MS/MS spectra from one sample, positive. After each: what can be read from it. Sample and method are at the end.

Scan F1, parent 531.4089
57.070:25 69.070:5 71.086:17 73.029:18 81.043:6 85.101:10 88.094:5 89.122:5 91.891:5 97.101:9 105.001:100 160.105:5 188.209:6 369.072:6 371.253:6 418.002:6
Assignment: [M+H]+ of C30H58O5S; probably CCCCCCCCCCCCOC(=O)CCSCCC(=O)OCCCCCCC(O)CCCCC or a near isomer. Likely class: Carboxylic acids and derivatives. Retention 562 s.
Assigned peaks: 57.070 = C4H9+ | 69.070 = C5H9+ | 71.086 = C5H11+ | 73.029 = C3H5O2+ | 85.101 = C6H13+ | 97.101 = C7H13+ | 105.001 = C3H5O2S+
Possible structures for C30H58O5S [M+H]+ (probability): Didodecyl 3,3'-sulphinylbispropionate, CCCCCCCCCCCCOC(=O)CC[S+]([O-])CCC(=O)OCCCCCCCCCCCC 30% | CCCCCCCCCCCCOC(=O)CCSCCC(=O)OCCCCCCC(O)CCCCC 5% | CCCCCCCCCCCCOC(=O)CCSCC(O)C(=O)OCCCCCCCCCCCC 4% | CC(C)CCCCCCCCCOC(=O)CC[S+]([O-])CCC(=O)OCCCCCCCCCC(C)C (in silico) 3% | CCCCCCCCCCCCOC(=O)CCSCCC(=O)OCCCCCCCCCCCCO (in silico) 3% | none of these 55%

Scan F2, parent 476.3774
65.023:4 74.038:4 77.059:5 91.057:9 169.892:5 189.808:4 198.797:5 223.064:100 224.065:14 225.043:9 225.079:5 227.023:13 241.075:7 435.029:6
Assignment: Reads as siloxane background ion. Retention 564 s.

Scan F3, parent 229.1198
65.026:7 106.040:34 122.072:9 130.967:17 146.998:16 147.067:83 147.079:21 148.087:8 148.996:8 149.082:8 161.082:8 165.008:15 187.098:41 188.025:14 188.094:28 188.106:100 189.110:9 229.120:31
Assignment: Ion formula probably C11H13N6+. This spectrum alone may not be enough to confirm it. Retention 564 s.
Assigned peaks: 106.040 = C5H4N3+ | 122.072 = C6H8N3+ | 147.067 = C7H7N4+ loss of C4H6N2 | 147.079 = C8H9N3+• | 148.087 = C8H10N3+ loss of C3H3N3 | 149.082 = C7H9N4+ loss of C4H4N2 | 161.082 = C8H9N4+ loss of C3H4N2 | 187.098 = C10H11N4+ loss of CH2N2 | 188.094 = C9H10N5+ loss of C2H3N | 188.106 = C10H12N4+• | 229.120 = C11H13N6+ precursor

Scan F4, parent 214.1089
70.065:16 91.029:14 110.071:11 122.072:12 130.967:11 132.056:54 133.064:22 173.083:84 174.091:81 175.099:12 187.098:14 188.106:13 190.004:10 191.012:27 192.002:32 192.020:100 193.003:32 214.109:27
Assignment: The ion is C11H12N5+. This scan alone may not settle the call. Retention 576 s.
Assigned peaks: 70.065 = C4H8N+ | 91.029 = C5H3N2+ | 110.071 = C5H8N3+ | 122.072 = C6H8N3+ loss of C5H4N2 | 132.056 = C7H6N3+ loss of C4H6N2 | 133.064 = C7H7N3+• | 173.083 = C9H9N4+ loss of C2H3N | 174.091 = C9H10N4+• | 187.098 = C10H11N4+ loss of HCN | 188.106 = C10H12N4+• | 214.109 = C11H12N5+ precursor

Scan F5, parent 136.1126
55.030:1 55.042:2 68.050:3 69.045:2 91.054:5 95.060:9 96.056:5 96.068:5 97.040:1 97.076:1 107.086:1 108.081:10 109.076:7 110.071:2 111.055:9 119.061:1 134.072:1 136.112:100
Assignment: The ion is C9H14N+. Retention 578 s.

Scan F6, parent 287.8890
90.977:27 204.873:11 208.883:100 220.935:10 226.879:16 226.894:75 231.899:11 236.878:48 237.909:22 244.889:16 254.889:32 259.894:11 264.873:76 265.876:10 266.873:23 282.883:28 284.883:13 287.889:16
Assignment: Reads as inorganic or metal-containing ion. Retention 585 s.

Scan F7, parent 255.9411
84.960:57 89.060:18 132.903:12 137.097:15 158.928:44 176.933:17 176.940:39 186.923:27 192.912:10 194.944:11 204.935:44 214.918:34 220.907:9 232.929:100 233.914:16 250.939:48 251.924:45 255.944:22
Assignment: Reads as inorganic or metal-containing ion. Retention 585 s.

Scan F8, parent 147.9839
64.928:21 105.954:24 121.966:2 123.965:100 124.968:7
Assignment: Reads as inorganic or metal-containing ion. Retention 601 s.

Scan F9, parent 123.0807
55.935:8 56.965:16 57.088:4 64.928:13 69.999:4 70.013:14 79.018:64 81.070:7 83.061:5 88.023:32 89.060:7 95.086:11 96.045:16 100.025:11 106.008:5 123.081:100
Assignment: Likely formula C8H10O ([M+H]+, ion C8H11O+). Retention 623 s.

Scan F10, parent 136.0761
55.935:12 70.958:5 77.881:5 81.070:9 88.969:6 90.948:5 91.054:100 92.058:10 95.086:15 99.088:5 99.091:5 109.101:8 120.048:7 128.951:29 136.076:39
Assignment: Ion formula probably C8H10NO+. This spectrum alone may not be enough to confirm it. Retention 681 s.
Assigned peaks: 81.070 = C6H9+ loss of C2HNO | 91.054 = C7H7+ loss of CH3NO | 136.076 = C8H10NO+ precursor

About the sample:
Mass spectrometer: Q Exactive
Sample metadata: run type: blank
Study: Nicotine Feeding Response Metabolomics
